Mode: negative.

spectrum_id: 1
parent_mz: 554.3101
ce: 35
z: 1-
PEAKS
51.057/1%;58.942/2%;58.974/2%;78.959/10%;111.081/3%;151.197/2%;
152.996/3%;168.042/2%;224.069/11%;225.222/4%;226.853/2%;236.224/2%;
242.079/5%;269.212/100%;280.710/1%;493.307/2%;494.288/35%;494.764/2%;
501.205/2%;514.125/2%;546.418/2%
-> A weak lead: LPC 16:1;O, C24H48NO8P, [M+HCOO]-. Estimated probability 0.80. It comes off at 596 s.
Assigned peaks: 78.959 = O3P-; 224.069 = C7H15NO5P-; 242.079 = C7H17NO6P-; 269.212 = C16H29O3-; 494.288 = C23H45NO8P- loss of C2H4O2

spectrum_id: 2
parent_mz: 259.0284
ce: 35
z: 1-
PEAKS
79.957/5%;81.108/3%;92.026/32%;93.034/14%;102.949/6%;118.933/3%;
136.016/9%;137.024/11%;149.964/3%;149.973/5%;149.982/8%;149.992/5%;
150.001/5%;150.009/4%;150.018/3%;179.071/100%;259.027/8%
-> Likely propyl 4-hydroxybenzoate sulfate, CCCOC(=O)c1ccc(OS(=O)(=O)O)cc1 (C10H12O6S, [M-H]-). Likely class: Benzene and substituted derivatives. Estimated probability 0.75. It comes off at 603 s.
Candidates for C10H12O6S [M-H]-, with the chance of each: propyl 4-hydroxybenzoate sulfate, CCCOC(=O)c1ccc(OS(=O)(=O)O)cc1, p=0.75; something else, p=0.25
Assigned peaks: 92.026 = C6H4O-•; 93.034 = C6H5O-; 137.024 = C7H5O3-; 179.071 = C10H11O3- from *Oc1ccc(C(=O)OCCC)cc1; 259.027 = C10H11O6S- (precursor)

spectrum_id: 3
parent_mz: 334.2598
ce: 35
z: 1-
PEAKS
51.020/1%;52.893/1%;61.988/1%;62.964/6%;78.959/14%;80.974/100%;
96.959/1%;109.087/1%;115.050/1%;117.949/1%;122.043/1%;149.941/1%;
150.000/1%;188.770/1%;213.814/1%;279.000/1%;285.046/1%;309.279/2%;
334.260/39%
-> C18H38O3P-; most likely C18H39O3P as [M-H]-. No structure assigned. The selected precursor is its M+1 isotope peak. Estimated probability 0.88. It comes off at 628 s.

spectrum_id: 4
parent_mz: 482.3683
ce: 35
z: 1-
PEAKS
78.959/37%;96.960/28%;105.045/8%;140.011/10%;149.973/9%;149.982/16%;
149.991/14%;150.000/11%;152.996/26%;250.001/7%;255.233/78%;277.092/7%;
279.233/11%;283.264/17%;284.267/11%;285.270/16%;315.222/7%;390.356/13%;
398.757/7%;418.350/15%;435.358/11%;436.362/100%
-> Mass differences fit CH2O2 to 436.362, CH2O2 + H2O to 418.350. It comes off at 626 s.

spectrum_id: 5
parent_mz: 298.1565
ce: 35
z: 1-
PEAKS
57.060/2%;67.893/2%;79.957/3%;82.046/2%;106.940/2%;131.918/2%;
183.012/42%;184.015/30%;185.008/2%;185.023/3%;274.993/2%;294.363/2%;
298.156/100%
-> C16H25O3S-; most likely C16H26O3S as [M-H]-. No structure assigned. Likely class: Benzene and substituted derivatives. The selected precursor is its M+1 isotope peak. Estimated probability 0.93. It comes off at 614 s.

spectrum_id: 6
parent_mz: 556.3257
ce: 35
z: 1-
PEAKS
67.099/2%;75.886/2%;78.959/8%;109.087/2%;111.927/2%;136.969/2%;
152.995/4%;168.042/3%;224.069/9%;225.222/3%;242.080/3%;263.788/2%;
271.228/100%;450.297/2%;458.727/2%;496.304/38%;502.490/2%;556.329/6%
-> A weak lead: LPC 16:0;O, C24H50NO8P, [M+HCOO]-. Estimated probability 0.82. It comes off at 601 s.
Assigned peaks: 78.959 = O3P-; 224.069 = C7H15NO5P-; 271.228 = C16H31O3-; 496.304 = C23H47NO8P- loss of C2H4O2; 556.329 = C25H51NO10P- (precursor)

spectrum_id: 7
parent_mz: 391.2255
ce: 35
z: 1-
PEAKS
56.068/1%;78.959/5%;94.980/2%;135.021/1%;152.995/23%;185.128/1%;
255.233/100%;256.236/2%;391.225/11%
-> [M-H]- of C19H37O6P; a weak lead is CPA(16:0/0:0), CCCCCCCCCCCCCCCC(=O)OCC1COP(=O)(O)O1 or something close to it. Likely class: Glycerophospholipids. Estimated probability 0.63. It comes off at 603 s.
Candidates for C19H37O6P [M-H]-, with the chance of each: CPA(16:0/0:0), CCCCCCCCCCCCCCCC(=O)OCC1COP(=O)(O)O1, p=0.63; something else, p=0.37
Assigned peaks: 78.959 = O3P-; 152.995 = C3H6O5P-; 255.233 = C16H31O2-; 391.225 = C19H36O6P- (precursor)

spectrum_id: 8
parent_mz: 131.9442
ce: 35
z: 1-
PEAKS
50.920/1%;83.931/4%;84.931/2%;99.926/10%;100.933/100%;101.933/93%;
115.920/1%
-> Likely inorganic or metal-containing ion. Estimated probability 0.80. It comes off at 597 s.

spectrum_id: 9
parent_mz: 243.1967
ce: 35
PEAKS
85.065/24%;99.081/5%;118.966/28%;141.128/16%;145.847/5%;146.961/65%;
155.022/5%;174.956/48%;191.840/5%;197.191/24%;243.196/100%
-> Likely inorganic or metal-containing ion. Estimated probability 0.80. It comes off at 608 s.

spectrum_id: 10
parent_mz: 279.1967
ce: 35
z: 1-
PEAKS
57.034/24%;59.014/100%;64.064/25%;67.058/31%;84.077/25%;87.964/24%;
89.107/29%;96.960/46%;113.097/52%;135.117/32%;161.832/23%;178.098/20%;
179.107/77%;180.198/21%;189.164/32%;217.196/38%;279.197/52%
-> A weak lead: FA 17:3;O, C17H28O3, [M-H]-. Estimated probability 0.56. It comes off at 608 s.
Assigned peaks: 57.034 = C3H5O-; 59.014 = C2H3O2-; 113.097 = C7H13O-; 135.117 = C10H15-; 179.107 = C11H15O2-; 189.164 = C14H21- loss of C3H6O3; 217.196 = C16H25- loss of CH2O3; 279.197 = C17H27O3- (precursor)

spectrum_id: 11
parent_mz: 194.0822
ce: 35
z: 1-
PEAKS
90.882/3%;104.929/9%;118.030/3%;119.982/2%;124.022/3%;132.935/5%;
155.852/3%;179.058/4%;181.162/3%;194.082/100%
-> Best ion formula, uncertain: C10H12NO3-. It comes off at 586 s.

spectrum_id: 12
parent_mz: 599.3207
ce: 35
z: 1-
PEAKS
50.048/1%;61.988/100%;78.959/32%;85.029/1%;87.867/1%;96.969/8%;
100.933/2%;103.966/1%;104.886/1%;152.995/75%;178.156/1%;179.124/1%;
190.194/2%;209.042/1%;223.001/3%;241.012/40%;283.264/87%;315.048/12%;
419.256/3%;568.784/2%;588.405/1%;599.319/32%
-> Composition C27H52O12P-; not identified further. Estimated probability 1.00. It comes off at 609 s.
Assigned peaks: 78.959 = O3P-; 96.969 = H2O4P-; 152.995 = C3H6O5P-; 241.012 = C6H10O8P-; 283.264 = C18H35O2-; 315.048 = C9H16O10P-; 599.319 = C27H52O12P- (precursor)

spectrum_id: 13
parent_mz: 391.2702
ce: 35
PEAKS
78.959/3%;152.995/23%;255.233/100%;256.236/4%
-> Best ion formula, uncertain: C20H39O7-. Estimated probability 0.68. The spectrum may be mixed. It comes off at 617 s.
Assigned peaks: 255.233 = C16H31O2-

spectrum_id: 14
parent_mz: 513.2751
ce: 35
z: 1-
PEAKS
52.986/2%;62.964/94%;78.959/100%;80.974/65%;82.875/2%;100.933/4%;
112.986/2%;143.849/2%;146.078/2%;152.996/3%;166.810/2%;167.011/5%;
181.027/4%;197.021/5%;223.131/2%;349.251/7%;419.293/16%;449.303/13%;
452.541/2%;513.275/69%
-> Formula candidates: C23H47O8P2- 0.84. The first would be C23H48O8P2 as [M-H]-. Assuming C23H47O8P2-: assigned ions: 419.293 C22H44O5P-, 349.251 C18H38O4P-, 167.011 C4H8O5P-, 80.974 H2O3P-, 78.959 O3P-. It comes off at 601 s.

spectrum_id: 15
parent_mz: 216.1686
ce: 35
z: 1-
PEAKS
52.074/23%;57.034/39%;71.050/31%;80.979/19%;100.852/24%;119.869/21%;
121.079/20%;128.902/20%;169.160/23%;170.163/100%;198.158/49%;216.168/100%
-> Composition C12H23O3-; not identified further. The selected precursor is its M+1 isotope peak. It comes off at 592 s.

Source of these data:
Sample origin: Homo sapiens
Mass spectrometer: Thermo Fusion Tribrid Orbitrap
Study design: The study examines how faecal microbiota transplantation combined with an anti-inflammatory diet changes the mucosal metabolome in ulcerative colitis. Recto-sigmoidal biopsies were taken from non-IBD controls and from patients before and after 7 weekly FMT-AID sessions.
Material: colon biopsy
Clinical group: non-IBD control
Treatment: none (non-IBD control)
This injection: chromatography: Reversed phase; ACQUITY UPLC CSH C18 (100 x 1 mm, 1.7 um); factor: Control
Project: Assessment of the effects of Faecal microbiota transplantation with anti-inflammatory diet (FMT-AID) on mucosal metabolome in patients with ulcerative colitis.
